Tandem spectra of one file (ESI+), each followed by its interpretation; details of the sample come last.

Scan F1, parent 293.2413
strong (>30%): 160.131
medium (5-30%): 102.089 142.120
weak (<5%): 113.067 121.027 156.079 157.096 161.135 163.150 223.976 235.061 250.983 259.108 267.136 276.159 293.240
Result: Tentatively Edetol, CC(O)CN(CCN(CC(C)O)CC(C)O)CC(C)O (C14H32N2O4, [M+H]+). Class: Organonitrogen compounds. tR 241 s. Energy setting: 21.
Peak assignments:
- 102.089 C5H12NO+
- 142.120 C8H16NO+
- 160.131 C8H18NO2+
- 293.240 C14H33N2O4+ (precursor)
Ranked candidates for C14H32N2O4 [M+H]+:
- 0.53 Edetol, CC(O)CN(CCN(CC(C)O)CC(C)O)CC(C)O
- 0.47 something else

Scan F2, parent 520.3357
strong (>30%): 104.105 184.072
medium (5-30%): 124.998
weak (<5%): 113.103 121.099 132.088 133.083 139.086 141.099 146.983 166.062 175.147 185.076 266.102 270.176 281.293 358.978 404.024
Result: Ion C26H51NO7P+, likely [M+H]+ of C26H50NO7P; structure open. tR 249 s. Energy setting: 39.
Peak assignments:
- 104.105 C5H14NO+
- 124.998 C2H6O4P+
- 184.072 C5H15NO4P+

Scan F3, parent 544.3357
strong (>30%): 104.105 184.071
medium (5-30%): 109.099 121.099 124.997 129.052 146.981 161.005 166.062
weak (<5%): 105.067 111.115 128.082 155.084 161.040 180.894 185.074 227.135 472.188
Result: A weak lead: LPC 20:4, C28H50NO7P, [M+H]+. This scan alone may not settle the call. tR 230 s. Energy setting: 41.
Peak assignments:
- 104.105 C5H14NO+
- 109.099 C8H13+
- 121.099 C9H13+
- 184.071 C5H15NO4P+

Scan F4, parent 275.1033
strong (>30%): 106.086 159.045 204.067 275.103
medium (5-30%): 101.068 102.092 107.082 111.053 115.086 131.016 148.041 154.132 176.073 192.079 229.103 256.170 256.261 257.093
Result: Neutral losses: H2O to 257.093. By mass alone: 115.086 C5H11N2O+. tR 231 s. Energy setting: 20.

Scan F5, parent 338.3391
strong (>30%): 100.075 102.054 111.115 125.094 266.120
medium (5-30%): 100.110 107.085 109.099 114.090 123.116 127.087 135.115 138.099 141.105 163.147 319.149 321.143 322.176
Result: Tentative composition C22H44NO+. Much of the strong signal is not assigned to this ion. tR 238 s. Energy setting: 24.6.

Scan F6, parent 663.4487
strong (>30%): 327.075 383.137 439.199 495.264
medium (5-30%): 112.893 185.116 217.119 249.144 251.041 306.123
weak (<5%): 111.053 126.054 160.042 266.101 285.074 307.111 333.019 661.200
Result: Likely Tris(2,4-di-tert-butylphenyl)phosphate, CC(C)(C)c1ccc(OP(=O)(Oc2ccc(C(C)(C)C)cc2C(C)(C)C)Oc2ccc(C(C)(C)C)cc2C(C)(C)C)c(C(C)(C)C)c1 or a close isomer (C42H63O4P, [M+H]+). tR 260 s. Energy setting: 51.
Peak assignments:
- 327.075 C18H16O4P+
- 383.137 C22H24O4P+
- 439.199 C26H32O4P+
Ranked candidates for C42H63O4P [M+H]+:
- 0.40 Tris(2,4-di-tert-butylphenyl)phosphate, CC(C)(C)c1ccc(OP(=O)(Oc2ccc(C(C)(C)C)cc2C(C)(C)C)Oc2ccc(C(C)(C)C)cc2C(C)(C)C)c(C(C)(C)C)c1
- 0.03 tris(3,5-ditert-butylphenyl) phosphate, CC(C)(C)c1cc(OP(=O)(Oc2cc(C(C)(C)C)cc(C(C)(C)C)c2)Oc2cc(C(C)(C)C)cc(C(C)(C)C)c2)cc(C(C)(C)C)c1
- 0.57 something else

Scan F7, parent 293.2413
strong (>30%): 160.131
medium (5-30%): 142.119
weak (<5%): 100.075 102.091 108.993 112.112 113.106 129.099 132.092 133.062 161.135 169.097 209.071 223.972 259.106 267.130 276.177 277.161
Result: Tentatively Edetol, CC(O)CN(CCN(CC(C)O)CC(C)O)CC(C)O (C14H32N2O4, [M+H]+). The call may need more than this one scan. tR 226 s. Energy setting: 21.
Peak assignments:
- 102.091 C5H12NO+
- 160.131 C8H18NO2+
Ranked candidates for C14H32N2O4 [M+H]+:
- 0.63 Edetol, CC(O)CN(CCN(CC(C)O)CC(C)O)CC(C)O
- 0.37 something else

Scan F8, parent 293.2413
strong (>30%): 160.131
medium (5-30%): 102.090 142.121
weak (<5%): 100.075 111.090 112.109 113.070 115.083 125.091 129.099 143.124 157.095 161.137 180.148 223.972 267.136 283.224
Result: Tentatively Edetol, CC(O)CN(CCN(CC(C)O)CC(C)O)CC(C)O (C14H32N2O4, [M+H]+). tR 249 s. Energy setting: 21.
Peak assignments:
- 102.090 C5H12NO+
- 142.121 C8H16NO+
- 160.131 C8H18NO2+
Ranked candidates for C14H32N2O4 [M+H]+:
- 0.52 Edetol, CC(O)CN(CCN(CC(C)O)CC(C)O)CC(C)O
- 0.48 something else

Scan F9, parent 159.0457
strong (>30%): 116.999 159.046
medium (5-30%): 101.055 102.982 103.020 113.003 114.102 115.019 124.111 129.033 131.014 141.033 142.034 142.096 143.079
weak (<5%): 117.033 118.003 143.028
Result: Neutral losses: C2H4 to 131.014, C3H6 to 116.999, C2H6O to 113.003. tR 242 s. Energy setting: 10.

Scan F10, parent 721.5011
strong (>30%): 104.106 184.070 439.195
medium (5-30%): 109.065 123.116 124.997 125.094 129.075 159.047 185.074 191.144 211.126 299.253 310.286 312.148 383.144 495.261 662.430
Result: By mass alone: 125.094 C8H13O+, 123.116 C9H15+, 104.106 C5H14NO+. Possible markers: 104.106 (choline). tR 230 s. Energy setting: 55.

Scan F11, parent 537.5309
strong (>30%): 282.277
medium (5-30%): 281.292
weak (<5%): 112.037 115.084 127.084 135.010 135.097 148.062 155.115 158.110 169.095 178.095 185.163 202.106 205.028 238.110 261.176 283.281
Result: [M+H]+ of C34H68N2O2; a weak lead is N-[2-(hexadecanoylamino)ethyl]hexadecanamide, CCCCCCCCCCCCCCCC(=O)NCCNC(=O)CCCCCCCCCCCCCCC or something close to it. tR 245 s. Energy setting: 41.
Peak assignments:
- 281.292 C18H37N2+
- 282.277 C18H36NO+
Ranked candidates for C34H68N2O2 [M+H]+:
- 0.64 N-[2-(hexadecanoylamino)ethyl]hexadecanamide, CCCCCCCCCCCCCCCC(=O)NCCNC(=O)CCCCCCCCCCCCCCC
- 0.03 2-hexyl-N-[2-(2-hexyldecanoylamino)ethyl]decanamide, CCCCCCCCC(CCCCCC)C(=O)NCCNC(=O)C(CCCCCC)CCCCCCCC
- 0.33 something else

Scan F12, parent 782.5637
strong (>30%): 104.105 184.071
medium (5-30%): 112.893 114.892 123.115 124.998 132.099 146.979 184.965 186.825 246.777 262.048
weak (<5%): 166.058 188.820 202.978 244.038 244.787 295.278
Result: Probably PC O-36:5;O, C44H80NO8P, as [M+H]+. tR 263 s. Energy setting: 60.
Peak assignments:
- 104.105 C5H14NO+
- 123.115 C9H15+
- 124.998 C2H6O4P+
- 184.071 C5H15NO4P+

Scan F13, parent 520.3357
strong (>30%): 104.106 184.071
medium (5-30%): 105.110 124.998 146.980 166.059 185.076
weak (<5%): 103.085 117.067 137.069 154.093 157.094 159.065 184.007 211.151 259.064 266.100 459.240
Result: Ion C26H51NO7P+, likely [M+H]+ of C26H50NO7P; structure open. This scan alone may not settle the call. tR 233 s. Energy setting: 39.
Peak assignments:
- 104.106 C5H14NO+
- 124.998 C2H6O4P+
- 184.071 C5H15NO4P+

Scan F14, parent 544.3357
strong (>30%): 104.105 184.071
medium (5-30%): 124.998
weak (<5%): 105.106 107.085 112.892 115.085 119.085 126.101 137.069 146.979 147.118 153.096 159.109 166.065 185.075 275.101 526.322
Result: Probably LPC 20:4, C28H50NO7P, as [M+H]+. tR 266 s. Energy setting: 41.
Peak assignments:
- 104.105 C5H14NO+
- 124.998 C2H6O4P+
- 184.071 C5H15NO4P+

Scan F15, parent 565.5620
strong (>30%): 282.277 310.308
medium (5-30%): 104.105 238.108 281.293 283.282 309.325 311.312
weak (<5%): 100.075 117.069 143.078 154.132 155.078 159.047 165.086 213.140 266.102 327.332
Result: [M+H]+ of C36H72N2O2; a weak lead is N-[2-(hexadecanoylamino)ethyl]octadecanamide, CCCCCCCCCCCCCCCCCC(=O)NCCNC(=O)CCCCCCCCCCCCCCC or something close to it. tR 252 s. Energy setting: 43.
Peak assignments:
- 117.069 C9H9+
- 281.293 C18H37N2+
- 282.277 C18H36NO+
Ranked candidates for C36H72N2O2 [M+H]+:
- 0.43 N-[2-(hexadecanoylamino)ethyl]octadecanamide, CCCCCCCCCCCCCCCCCC(=O)NCCNC(=O)CCCCCCCCCCCCCCC
- 0.57 something else

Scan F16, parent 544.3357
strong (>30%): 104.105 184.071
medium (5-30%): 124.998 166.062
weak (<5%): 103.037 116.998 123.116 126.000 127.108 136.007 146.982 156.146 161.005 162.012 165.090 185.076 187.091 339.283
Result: Probably LPC 20:4, C28H50NO7P, as [M+H]+. tR 245 s. Energy setting: 41.
Peak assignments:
- 104.105 C5H14NO+
- 124.998 C2H6O4P+
- 184.071 C5H15NO4P+

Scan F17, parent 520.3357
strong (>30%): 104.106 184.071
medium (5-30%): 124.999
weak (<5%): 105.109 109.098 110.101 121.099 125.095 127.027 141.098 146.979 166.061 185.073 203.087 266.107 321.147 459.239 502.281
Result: Ion C26H51NO7P+, likely [M+H]+ of C26H50NO7P; structure open. tR 241 s. Energy setting: 39.
Peak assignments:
- 104.106 C5H14NO+
- 124.999 C2H6O4P+
- 184.071 C5H15NO4P+

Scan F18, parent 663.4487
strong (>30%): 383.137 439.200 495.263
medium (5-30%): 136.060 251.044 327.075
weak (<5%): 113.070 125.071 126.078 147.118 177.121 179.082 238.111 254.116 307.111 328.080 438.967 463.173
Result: Likely Tris(2,4-di-tert-butylphenyl)phosphate, CC(C)(C)c1ccc(OP(=O)(Oc2ccc(C(C)(C)C)cc2C(C)(C)C)Oc2ccc(C(C)(C)C)cc2C(C)(C)C)c(C(C)(C)C)c1 or a close isomer (C42H63O4P, [M+H]+). tR 233 s. Energy setting: 51.

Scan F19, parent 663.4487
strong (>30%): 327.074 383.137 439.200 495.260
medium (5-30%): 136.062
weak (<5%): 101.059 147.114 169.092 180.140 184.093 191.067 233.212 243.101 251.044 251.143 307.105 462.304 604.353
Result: Composition C42H64O4P+; not identified further. tR 241 s. Energy setting: 51.
Peak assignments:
- 327.074 C18H16O4P+
- 383.137 C22H24O4P+
- 495.260 C30H40O4P+

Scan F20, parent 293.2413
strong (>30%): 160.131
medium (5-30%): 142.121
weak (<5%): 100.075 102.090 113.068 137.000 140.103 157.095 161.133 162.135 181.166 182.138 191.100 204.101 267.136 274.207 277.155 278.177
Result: Tentatively Edetol, CC(O)CN(CCN(CC(C)O)CC(C)O)CC(C)O (C14H32N2O4, [M+H]+). tR 260 s. Energy setting: 21.
Peak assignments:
- 102.090 C5H12NO+
- 142.121 C8H16NO+
- 160.131 C8H18NO2+
Ranked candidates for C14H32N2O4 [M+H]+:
- 0.52 Edetol, CC(O)CN(CCN(CC(C)O)CC(C)O)CC(C)O
- 0.48 something else

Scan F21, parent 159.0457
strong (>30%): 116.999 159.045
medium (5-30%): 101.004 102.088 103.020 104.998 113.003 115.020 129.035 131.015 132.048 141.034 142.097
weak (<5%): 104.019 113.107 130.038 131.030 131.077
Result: Neutral losses: C2H4 to 131.015, CH2O to 129.035, C3H6 to 116.999, C2H6O to 113.003. tR 234 s. Energy setting: 10.

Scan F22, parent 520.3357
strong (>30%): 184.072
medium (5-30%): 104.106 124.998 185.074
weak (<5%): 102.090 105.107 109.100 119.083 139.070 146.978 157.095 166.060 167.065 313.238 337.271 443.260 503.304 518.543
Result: Ion C26H51NO7P+, likely [M+H]+ of C26H50NO7P; structure open. tR 257 s. Energy setting: 39.
Peak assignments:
- 104.106 C5H14NO+
- 124.998 C2H6O4P+
- 184.072 C5H15NO4P+

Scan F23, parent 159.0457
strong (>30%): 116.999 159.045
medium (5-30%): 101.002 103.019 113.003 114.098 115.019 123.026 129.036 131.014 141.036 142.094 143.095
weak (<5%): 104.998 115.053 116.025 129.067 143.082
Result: Neutral losses: C2H4 to 131.014, CH2O to 129.036, C3H6 to 116.999, C2H6O to 113.003. tR 226 s. Energy setting: 10.

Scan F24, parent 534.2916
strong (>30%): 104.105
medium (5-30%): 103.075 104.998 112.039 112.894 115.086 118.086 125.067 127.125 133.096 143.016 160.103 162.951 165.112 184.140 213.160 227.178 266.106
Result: Probably LPC 16:0, C24H50NO7P, as [M+K]+. This scan alone may not settle the call. tR 266 s. Energy setting: 40.
Peak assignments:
- 103.075 C5H11O2+
- 104.105 C5H14NO+
- 112.039 C5H6NO2+
- 118.086 C5H12NO2+

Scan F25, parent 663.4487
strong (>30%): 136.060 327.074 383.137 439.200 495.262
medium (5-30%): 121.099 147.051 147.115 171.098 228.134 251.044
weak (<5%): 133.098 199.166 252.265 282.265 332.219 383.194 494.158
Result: Composition C42H64O4P+; not identified further. tR 226 s. Energy setting: 51.

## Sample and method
Organism or sample type: Homo sapiens
MS platform: Agilent 6550 QTOF
Run details: method: HILIC positive mode; material: follicular fluid; fertility status: Control; sample source: Follicular fluid
Dataset: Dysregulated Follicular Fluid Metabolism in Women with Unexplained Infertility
